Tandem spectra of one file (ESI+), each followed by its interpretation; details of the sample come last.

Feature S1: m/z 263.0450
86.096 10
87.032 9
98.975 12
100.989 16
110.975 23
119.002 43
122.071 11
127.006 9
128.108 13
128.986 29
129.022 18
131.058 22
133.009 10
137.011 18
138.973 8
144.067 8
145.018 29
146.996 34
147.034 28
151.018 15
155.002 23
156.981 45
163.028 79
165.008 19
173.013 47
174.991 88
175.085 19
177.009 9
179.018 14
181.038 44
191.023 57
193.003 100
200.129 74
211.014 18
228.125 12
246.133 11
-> Reads as calcium adduct ion (CaC11H13NO4+). It comes off at 0.4 min.

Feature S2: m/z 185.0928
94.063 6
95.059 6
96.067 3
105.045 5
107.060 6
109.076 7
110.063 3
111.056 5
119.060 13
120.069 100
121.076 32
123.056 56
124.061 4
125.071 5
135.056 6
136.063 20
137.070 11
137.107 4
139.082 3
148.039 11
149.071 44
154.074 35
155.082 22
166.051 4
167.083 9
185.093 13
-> Likely formula C8H12N2O3 ([M+H]+, ion C8H13N2O3+). It comes off at 0.4 min.
Peak assignments: 95.059: C5H7N2+ loss of C3H6O3; 105.045: C6H5N2+ loss of C2H8O3; 107.060: C6H7N2+ loss of C2H6O3; 109.076: C6H9N2+ loss of C2H4O3; 111.056: C5H7N2O+ loss of C3H6O2; 119.060: C7H7N2+ loss of CH6O3; 121.076: C7H9N2+ loss of CH2O2 + H2O; 123.056: C6H7N2O+ loss of C2H6O2; 125.071: C6H9N2O+ loss of C2H4O2; 135.056: C7H7N2O+ loss of CH6O2; 137.070: C7H9N2O+ loss of CH4O2; 149.071: C8H9N2O+ loss of 2 H2O; 155.082: C7H11N2O2+ loss of CH2O; 167.083: C8H11N2O2+ loss of H2O; 185.093: precursor

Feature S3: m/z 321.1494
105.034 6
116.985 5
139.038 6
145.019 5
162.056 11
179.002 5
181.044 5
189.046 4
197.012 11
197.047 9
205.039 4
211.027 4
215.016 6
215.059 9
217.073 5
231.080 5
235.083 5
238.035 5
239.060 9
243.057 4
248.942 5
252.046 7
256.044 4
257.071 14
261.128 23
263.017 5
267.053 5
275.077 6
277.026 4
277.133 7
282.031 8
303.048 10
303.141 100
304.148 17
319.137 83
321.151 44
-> Losses from the precursor: H2O to 303.141, C2H4O2 to 261.128. No formula scored well. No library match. It comes off at 1.7 min.

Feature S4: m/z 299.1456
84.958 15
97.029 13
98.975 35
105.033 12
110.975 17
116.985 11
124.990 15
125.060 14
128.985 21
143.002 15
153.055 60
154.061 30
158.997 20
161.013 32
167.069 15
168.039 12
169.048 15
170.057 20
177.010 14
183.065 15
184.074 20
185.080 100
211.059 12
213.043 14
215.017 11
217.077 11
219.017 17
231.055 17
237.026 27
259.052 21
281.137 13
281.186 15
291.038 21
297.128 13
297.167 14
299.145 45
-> Losses from the precursor: H2O to 281.137. By mass alone: 168.039 C6H6N3O3+. No formula scored well. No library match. It comes off at 2.4 min.

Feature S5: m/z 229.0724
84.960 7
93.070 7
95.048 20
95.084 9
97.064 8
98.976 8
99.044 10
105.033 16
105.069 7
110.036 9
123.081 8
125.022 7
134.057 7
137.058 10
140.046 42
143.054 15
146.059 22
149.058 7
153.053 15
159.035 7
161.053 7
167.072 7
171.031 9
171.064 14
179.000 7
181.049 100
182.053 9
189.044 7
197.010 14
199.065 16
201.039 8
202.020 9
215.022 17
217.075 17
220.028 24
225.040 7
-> Ranked ion formulas (unconfirmed): C10H13O6+ (score 0.40, explains 56%). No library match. It comes off at 2.6 min.

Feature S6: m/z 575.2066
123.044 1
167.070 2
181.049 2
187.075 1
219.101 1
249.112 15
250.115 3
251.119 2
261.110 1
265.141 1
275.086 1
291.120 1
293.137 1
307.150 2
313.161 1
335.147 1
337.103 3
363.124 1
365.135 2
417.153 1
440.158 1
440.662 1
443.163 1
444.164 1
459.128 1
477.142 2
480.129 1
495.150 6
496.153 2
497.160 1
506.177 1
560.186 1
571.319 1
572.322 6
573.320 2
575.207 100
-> Likely Lyoniside, COc1cc(C2c3c(cc(OC)c(O)c3OC)CC(CO)C2COC2OCC(O)C(O)C2O)cc(OC)c1O or a close isomer (C27H36O12, [M+Na]+). It comes off at 3.3 min.
Peak assignments: 337.103: C18H18NaO5+; 365.135: C20H22NaO5+; 443.163: C22H28NaO8+ loss of C5H8O4; 459.128: C21H24NaO10+ loss of C6H12O2; 497.160: C21H30NaO12+ loss of C6H6; 575.207: precursor
Ranked candidates for C27H36O12 [M+Na]+: Lyoniside, COc1cc(C2c3c(cc(OC)c(O)c3OC)CC(CO)C2COC2OCC(O)C(O)C2O)cc(OC)c1O 0.48; COc1cc(C2c3c(cc(OC)c(OC4OCC(O)C(O)C4O)c3OC)CC(CO)C2CO)cc(OC)c1O 0.12; something else 0.40

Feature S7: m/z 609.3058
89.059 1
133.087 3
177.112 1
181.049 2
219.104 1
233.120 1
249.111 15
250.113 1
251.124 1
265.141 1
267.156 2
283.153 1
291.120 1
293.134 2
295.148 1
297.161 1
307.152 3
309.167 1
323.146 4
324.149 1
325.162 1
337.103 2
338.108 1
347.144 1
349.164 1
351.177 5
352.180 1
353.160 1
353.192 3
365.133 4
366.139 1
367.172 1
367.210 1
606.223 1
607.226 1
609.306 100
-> Likely formula C26H50O14 ([M+Na]+, ion C26H50NaO14+). This ion alone may not settle the call. It comes off at 3.3 min.
Peak assignments: 89.059: C4H9O2+; 133.087: C6H13O3+; 177.112: C8H17O4+; 219.104: C13H15O3+; 233.120: C14H17O3+; 251.124: C12H20NaO4+; 267.156: C13H24NaO4+; 353.192: C17H30NaO6+; 365.133: C11H25O13+; 367.210: C18H32NaO6+; 609.306: precursor

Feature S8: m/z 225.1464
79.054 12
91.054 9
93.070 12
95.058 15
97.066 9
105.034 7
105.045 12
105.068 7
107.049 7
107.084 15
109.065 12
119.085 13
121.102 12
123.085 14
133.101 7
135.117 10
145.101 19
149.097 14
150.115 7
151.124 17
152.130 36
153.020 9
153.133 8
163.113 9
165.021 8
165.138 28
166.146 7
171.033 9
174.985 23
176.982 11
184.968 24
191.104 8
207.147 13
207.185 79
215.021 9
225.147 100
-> Best ion formula, uncertain: C13H21O3+. A better scan would help confirm this. Some main peaks are unassigned, so the spectrum may be mixed. It comes off at 3.6 min.

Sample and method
Source: Homo sapiens
Mass spectrometer: impact
Run details: method: C18 RP-UHPLC, positive mode, Bruker Maxis Impact; material: Urine
Dataset: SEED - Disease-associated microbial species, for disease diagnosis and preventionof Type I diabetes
